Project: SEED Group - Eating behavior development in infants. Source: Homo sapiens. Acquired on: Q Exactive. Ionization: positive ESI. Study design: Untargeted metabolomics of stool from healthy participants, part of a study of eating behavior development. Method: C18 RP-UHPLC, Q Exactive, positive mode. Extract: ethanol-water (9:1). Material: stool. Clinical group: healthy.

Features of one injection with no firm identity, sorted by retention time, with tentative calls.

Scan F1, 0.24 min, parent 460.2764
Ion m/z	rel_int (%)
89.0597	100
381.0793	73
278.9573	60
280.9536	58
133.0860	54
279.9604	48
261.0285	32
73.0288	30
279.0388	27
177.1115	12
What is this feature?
Composition C19H42NO11+; not identified further. A better scan would help confirm this. Much of the strong signal is not assigned to this ion.

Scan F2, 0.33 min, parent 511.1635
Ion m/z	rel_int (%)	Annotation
511.1637	100	C18H32NaO15+ precursor
365.1057	51	C12H22NaO11+
138.0551	19
200.0233	12
346.9968	11
158.0126	8
242.0342	7
292.9854	7
244.0663	6
263.0617	6	C6H15O11+
Best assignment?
Ion C18H32NaO15+, likely [M+Na]+ of C18H32O15; structure open. A better scan would help confirm this. (p = 0.85).
Candidates for C18H32O15 [M+Na]+, with the chance of each: CC1OC(OC2C(O)C(CO)OC(O)C2OC2OC(CO)C(O)C(O)C2O)C(O)C(O)C1O 0.07; Glycan 3-Fucosyllactose, CC1OC(OC2C(O)C(O)OC(CO)C2OC2OC(CO)C(O)C(O)C2O)C(O)C(O)C1O 0.04; not listed 0.89

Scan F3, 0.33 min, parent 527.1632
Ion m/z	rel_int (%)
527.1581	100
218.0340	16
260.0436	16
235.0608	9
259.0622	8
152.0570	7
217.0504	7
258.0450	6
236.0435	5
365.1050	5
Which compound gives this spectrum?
No annotation.

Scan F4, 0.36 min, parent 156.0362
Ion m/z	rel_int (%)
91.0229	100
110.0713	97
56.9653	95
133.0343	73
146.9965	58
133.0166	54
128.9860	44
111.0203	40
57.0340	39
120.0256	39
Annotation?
No annotation.

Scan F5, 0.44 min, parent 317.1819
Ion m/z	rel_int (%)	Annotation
120.0809	100	C8H10N+
86.0965	84	C5H12N+
166.0864	83	C9H12NO2+
72.0811	50	C4H10N+
157.1337	37	C8H17N2O+
133.0608	30	C4H9N2O3+
116.0707	23	C5H10NO2+
143.1179	21	C7H15N2O+
147.0765	19	C5H11N2O3+
167.0899	19
Annotation?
Ion formula probably C13H25N4O5+. (p = 0.67).
Candidates for C13H24N4O5 [M+H]+, with the chance of each: Ala-Leu-Asn, CC(C)CC(NC(=O)C(C)N)C(=O)NC(CC(N)=O)C(=O)O 0.14; Ala-Ile-Asn, CCC(C)C(NC(=O)C(C)N)C(=O)NC(CC(N)=O)C(=O)O 0.10; Leu-Asn-Ala, CC(C)CC(N)C(=O)NC(CC(N)=O)C(=O)NC(C)C(=O)O 0.08; Leu-Ala-Asn, CC(C)CC(N)C(=O)NC(C)C(=O)NC(CC(N)=O)C(=O)O 0.06; not listed 0.62

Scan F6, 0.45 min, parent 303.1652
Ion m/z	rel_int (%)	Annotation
86.0965	100	C5H12N+
72.0811	57	C4H10N+
143.1180	48	C7H15N2O+
129.1022	38	C6H13N2O+
116.0706	26	C5H10NO2+
133.0608	25	C4H9N2O3+
84.0809	25	C5H10N+
157.1338	24	C8H17N2O+
187.1440	23	C9H19N2O2+
102.0914	18	C5H12NO+
Identity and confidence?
Ion formula probably C12H23N4O5+. A better scan would help confirm this. (p = 0.59)

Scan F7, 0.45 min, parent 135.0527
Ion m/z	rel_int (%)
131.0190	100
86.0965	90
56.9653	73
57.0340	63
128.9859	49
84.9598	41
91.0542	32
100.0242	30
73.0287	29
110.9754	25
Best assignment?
Composition C5H8N2NaO+; not identified further. Another ion of the same compound would help confirm this. Much of the strong signal is not assigned to this ion.

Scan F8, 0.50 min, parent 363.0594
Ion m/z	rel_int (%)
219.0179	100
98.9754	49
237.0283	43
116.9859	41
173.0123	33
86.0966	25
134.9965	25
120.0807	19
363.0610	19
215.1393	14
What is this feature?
Fragments with one fitting formula: 120.0807 C8H10N+, 86.0966 C5H12N+. Possible markers: 120.0807 (phenylalanine immonium), 86.0966 (leucine or isoleucine immonium).

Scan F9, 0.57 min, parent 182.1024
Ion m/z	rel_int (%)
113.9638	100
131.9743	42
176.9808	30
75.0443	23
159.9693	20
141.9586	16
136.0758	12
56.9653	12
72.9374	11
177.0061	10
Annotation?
Composition C6H16NO5+; not identified further. A better scan would help confirm this. Much of the strong signal is not assigned to this ion.

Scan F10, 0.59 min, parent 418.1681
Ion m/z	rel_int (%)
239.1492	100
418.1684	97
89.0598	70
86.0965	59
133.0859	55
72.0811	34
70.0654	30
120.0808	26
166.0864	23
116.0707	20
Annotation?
Fragments with one fitting formula: 120.0808 C8H10N+, 116.0707 C5H10NO2+, 89.0598 C4H9O2+, 86.0965 C5H12N+, 72.0811 C4H10N+, 70.0654 C4H8N+. Possible markers: 120.0808 (phenylalanine immonium), 89.0598 (polyethylene glycol unit), 86.0965 (leucine or isoleucine immonium).

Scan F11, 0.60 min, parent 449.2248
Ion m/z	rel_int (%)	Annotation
86.0965	100	C5H12N+
126.0552	52	C6H8NO2+
235.1439	37	C13H19N2O2+
187.1436	35	C9H19N2O2+
251.1384	34	C13H19N2O3+
279.1334	32
70.0655	31	C4H8N+
173.1287	29	C8H17N2O2+
72.0810	29	C4H10N+
101.0711	24	C4H9N2O+
Identity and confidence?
Ion formula probably C18H33N4O9+. Another ion of the same compound would help confirm this. (p = 0.65)

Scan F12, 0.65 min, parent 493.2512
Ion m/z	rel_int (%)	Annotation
439.2160	100
178.1227	98	C11H16NO+
86.0966	76	C5H12N+
277.1916	61	C16H25N2O2+
263.1745	55	C15H23N2O2+
265.1543	53	C14H21N2O3+
164.1069	48	C10H14NO+
438.2261	47
70.0655	41	C4H8N+
221.1290	38	C12H17N2O2+
What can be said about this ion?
Ion formula probably C20H37N4O10+. Another ion of the same compound would help confirm this. (p = 0.52)

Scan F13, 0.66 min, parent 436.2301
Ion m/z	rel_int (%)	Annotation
382.1960	100	C18H28N3O6+ (loss of 3 H2O)
86.0965	78	C5H12N+
235.1440	77	C13H19N2O2+
126.0551	74	C6H8NO2+
233.1490	69	C10H21N2O4+
290.0557	56
269.1135	50
132.1023	48	C6H14NO2+
72.0812	47	C4H10N+
84.0446	47	C4H6NO+
Annotation?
Ion formula probably C18H34N3O9+. A better scan would help confirm this. (p = 0.56)

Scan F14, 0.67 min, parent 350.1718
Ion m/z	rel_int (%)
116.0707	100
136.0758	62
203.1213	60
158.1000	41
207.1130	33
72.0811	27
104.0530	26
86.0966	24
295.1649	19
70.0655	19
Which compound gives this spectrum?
Fragments with one fitting formula: 136.0758 C8H10NO+, 116.0707 C5H10NO2+, 86.0966 C5H12N+, 72.0811 C4H10N+, 70.0655 C4H8N+. Possible markers: 136.0758 (tyrosine immonium), 86.0966 (leucine or isoleucine immonium), 70.0655 (proline immonium).

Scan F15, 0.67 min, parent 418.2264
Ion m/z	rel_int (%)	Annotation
86.0965	100
239.1495	99	C10H23O6+
272.0202	79
89.0598	72	C4H9O2+
72.0811	61
70.0654	57
133.0858	54
364.1871	39
173.1285	32
116.0705	32
Best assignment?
Ion formula probably C16H36NO11+. A better scan would help confirm this. (p = 0.73)

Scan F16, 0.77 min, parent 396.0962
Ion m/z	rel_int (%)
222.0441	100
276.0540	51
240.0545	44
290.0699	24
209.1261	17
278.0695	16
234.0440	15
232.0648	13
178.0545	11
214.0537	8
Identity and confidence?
Precursor loses C6H10O5 to 234.0440. Ranked ion formulas (unconfirmed): C17H19ClN3O6+ 0.14.

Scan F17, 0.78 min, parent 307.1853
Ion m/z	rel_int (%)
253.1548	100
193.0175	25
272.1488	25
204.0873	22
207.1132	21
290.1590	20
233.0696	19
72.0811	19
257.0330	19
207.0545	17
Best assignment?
Precursor loses NH3 to 290.1590, H2O + NH3 to 272.1488, 3 H2O to 253.1548. Ranked ion formulas (unconfirmed): C13H27N2O6+ 0.77. Top candidate: [M+H]+ of C13H26N2O6. If C13H27N2O6+: fragments: 290.1590 C13H24NO6+, 272.1488 C13H22NO5+, 253.1548 C13H21N2O3+, 207.1132 C11H15N2O2+, 204.0873 C8H14NO5+, 72.0811 C4H10N+.

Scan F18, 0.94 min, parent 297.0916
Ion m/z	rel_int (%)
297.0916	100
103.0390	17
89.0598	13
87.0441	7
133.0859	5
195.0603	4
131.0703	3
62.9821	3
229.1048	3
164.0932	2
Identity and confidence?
Fragments with one fitting formula: 131.0703 C6H11O3+, 103.0390 C4H7O3+, 89.0598 C4H9O2+, 87.0441 C4H7O2+. Possible markers: 89.0598 (polyethylene glycol unit).

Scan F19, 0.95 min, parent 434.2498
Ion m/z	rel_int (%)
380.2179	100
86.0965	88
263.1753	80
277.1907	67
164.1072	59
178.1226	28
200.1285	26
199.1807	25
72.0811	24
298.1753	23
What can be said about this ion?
Precursor loses 3 H2O to 380.2179. Fragments with one fitting formula: 164.1072 C10H14NO+, 86.0965 C5H12N+, 72.0811 C4H10N+. Possible markers: 86.0965 (leucine or isoleucine immonium).

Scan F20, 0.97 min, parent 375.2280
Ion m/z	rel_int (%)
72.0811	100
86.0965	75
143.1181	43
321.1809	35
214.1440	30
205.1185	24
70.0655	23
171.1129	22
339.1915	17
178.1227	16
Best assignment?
Ranked ion formulas (unconfirmed): C21H31N2O4+ 0.60. Top candidate: [M+H]+ of C21H30N2O4. If C21H31N2O4+: peaks explained: 321.1809 C17H25N2O4+, 214.1440 C11H20NO3+, 205.1185 C8H17N2O4+, 178.1227 C11H16NO+, 171.1129 C8H15N2O2+, 143.1181 C7H15N2O+, 86.0965 C5H12N+, 72.0811 C4H10N+, 70.0655 C4H8N+.

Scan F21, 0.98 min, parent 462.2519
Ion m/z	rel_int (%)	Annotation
89.0598	100	C4H9O2+
283.1748	88	C12H27O7+
265.1544	78
133.0860	66
293.1504	44
164.1073	33	C10H14NO+
116.0706	30	C5H10NO2+
408.2133	30
86.0966	25	C5H12N+
177.1124	22	C8H17O4+
What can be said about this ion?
Ion formula probably C18H40NO12+. Another ion of the same compound would help confirm this. (p = 0.52)

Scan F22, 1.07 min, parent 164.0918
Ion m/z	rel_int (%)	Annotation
75.0444	100	C3H7O2+ (loss of C3H7NO2)
84.9598	46
73.0287	32	C3H5O2+ (loss of C3H9NO2)
122.0964	30
56.9653	27
57.0340	27	C3H5O+
85.0286	22	C4H5O2+ (loss of C2H9NO2)
129.0546	18	C6H9O3+ (loss of H2O + NH3)
146.0813	18	C6H12NO3+ (loss of H2O)
148.1121	15
What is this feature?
Ion formula probably C6H14NO4+. (p = 0.77)

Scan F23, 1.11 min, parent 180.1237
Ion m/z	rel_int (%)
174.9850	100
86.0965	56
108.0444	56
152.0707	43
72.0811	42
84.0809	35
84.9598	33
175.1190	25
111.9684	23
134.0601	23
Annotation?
Fragments with one fitting formula: 86.0965 C5H12N+, 72.0811 C4H10N+. Possible markers: 86.0965 (leucine or isoleucine immonium).

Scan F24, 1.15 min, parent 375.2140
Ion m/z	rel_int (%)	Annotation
72.0810	100	C4H10N+
86.0965	62	C5H12N+
321.1804	62	C17H25N2O4+ (loss of 3 H2O)
214.1436	51	C11H20NO3+
143.1179	49	C7H15N2O+
339.1915	29	C17H27N2O5+ (loss of 2 H2O)
205.1182	27	C8H17N2O4+
171.1128	26	C8H15N2O2+
178.1226	25	C11H16NO+
70.0654	18	C4H8N+
Which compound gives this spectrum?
Ion formula probably C17H31N2O7+. (p = 0.52)

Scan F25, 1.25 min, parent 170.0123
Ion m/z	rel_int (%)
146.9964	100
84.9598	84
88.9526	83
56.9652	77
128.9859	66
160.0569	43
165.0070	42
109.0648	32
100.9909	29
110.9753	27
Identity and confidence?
Likely calcium adduct ion: CaC5H8NO3+. (p = 0.79)

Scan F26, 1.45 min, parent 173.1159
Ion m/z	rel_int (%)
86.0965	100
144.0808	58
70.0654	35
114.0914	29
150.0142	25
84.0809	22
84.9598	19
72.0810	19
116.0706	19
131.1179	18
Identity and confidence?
Fragments with one fitting formula: 131.1179 C6H15N2O+, 116.0706 C5H10NO2+, 114.0914 C6H12NO+.

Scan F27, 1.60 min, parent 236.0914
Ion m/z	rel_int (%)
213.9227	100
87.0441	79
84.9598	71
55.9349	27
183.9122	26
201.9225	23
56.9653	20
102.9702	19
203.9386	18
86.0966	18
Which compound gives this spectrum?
Fragments with one fitting formula: 87.0441 C4H7O2+, 86.0966 C5H12N+. Possible markers: 86.0966 (leucine or isoleucine immonium).

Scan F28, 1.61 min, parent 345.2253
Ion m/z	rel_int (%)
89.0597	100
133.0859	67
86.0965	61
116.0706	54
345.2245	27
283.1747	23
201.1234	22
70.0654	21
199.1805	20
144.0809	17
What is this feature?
Fragments with one fitting formula: 144.0809 C10H10N+, 116.0706 C5H10NO2+, 89.0597 C4H9O2+, 86.0965 C5H12N+, 70.0654 C4H8N+. Possible markers: 89.0597 (polyethylene glycol unit), 86.0965 (leucine or isoleucine immonium), 70.0654 (proline immonium).

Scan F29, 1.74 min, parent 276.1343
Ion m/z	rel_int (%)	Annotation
188.0706	100	C11H10NO2+ (loss of C3H8N2O)
234.9518	78
205.0974	42	C11H13N2O2+ (loss of C3H5NO)
248.9404	22
84.9598	18
146.0601	17	C9H8NO+
245.0993	16
204.9333	11
257.9677	11
189.0437	9
What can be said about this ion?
Ion formula probably C14H18N3O3+. Another ion of the same compound would help confirm this. (p = 0.50)

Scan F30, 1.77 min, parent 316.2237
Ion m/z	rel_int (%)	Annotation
72.0811	100	C4H10N+
87.0441	71	C4H7O2+
171.1492	71	C9H19N2O+
116.0706	39	C5H10NO2+
199.1441	29	C10H19N2O2+
86.0965	23	C5H12N+
173.1285	21	C8H17N2O2+
175.0965	16	C8H15O4+
70.0654	9	C4H8N+
217.1551	8	C10H21N2O3+ (loss of C5H9NO)
Which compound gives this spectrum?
Tentatively CC(C)C(N)C(=O)NC(C(=O)NC(C(=O)O)C(C)C)C(C)C or a related isomer (C15H29N3O4, [M+H]+). Class: Polypeptides. (p = 0.67).
Candidates for C15H29N3O4 [M+H]+, with the chance of each: CC(C)C(N)C(=O)NC(C(=O)NC(C(=O)O)C(C)C)C(C)C 0.67; not listed 0.33
